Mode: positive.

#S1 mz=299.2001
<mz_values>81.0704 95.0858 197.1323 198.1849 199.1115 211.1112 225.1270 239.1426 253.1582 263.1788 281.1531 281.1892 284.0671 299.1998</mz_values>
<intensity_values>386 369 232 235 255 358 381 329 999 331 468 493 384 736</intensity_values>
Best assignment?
Small ions: 95.0858 C7H11+. Observed at 42.7 min.

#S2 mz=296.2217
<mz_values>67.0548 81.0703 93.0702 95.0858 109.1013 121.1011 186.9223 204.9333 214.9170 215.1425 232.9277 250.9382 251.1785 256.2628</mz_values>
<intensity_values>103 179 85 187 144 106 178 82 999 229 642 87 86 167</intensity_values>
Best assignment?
Small ions: 109.1013 C8H13+, 95.0858 C7H11+, 93.0702 C7H9+. Observed at 42.7 min.

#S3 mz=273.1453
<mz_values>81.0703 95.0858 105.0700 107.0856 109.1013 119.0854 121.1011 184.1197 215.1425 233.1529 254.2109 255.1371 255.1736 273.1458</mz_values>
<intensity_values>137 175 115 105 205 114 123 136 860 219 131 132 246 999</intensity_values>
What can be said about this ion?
Small ions: 119.0854 C9H11+, 109.1013 C8H13+, 107.0856 C8H11+, 105.0700 C8H9+, 95.0858 C7H11+. Observed at 42.7 min.

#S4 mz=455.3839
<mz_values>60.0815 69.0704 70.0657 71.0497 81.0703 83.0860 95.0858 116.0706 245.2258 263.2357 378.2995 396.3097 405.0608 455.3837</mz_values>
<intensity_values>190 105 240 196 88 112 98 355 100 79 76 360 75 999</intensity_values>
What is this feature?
Small ions: 116.0706 C5H10NO2+, 95.0858 C7H11+. Observed at 42.8 min.

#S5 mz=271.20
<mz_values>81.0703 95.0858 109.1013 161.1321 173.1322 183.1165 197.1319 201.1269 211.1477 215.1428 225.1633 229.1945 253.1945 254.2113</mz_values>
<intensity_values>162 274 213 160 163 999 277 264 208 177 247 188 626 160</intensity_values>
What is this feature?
Small ions: 109.1013 C8H13+, 95.0858 C7H11+. Observed at 42.8 min.

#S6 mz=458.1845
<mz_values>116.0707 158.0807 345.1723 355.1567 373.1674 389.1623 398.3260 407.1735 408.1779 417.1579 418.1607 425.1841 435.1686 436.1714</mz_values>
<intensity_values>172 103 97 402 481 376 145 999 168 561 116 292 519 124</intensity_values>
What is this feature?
Small ions: 158.0807 C7H12NO3+, 116.0707 C5H10NO2+. Observed at 42.8 min.

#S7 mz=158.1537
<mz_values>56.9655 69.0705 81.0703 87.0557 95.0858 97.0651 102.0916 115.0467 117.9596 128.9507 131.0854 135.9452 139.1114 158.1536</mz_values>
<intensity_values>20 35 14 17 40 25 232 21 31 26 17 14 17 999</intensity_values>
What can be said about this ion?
Small ions: 102.0916 C5H12NO+. Observed at 42.8 min.

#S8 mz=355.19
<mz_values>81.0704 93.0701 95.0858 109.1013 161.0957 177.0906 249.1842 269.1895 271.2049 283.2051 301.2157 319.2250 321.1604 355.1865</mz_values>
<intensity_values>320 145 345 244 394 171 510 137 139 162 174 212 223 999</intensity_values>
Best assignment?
Small ions: 109.1013 C8H13+, 95.0858 C7H11+, 93.0701 C7H9+. Observed at 42.8 min.

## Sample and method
Species: Aspergillus wentii
Mass spectrometer: Q Exactive
Project: FAC-MS A terreus
Keywords: FAC-MS
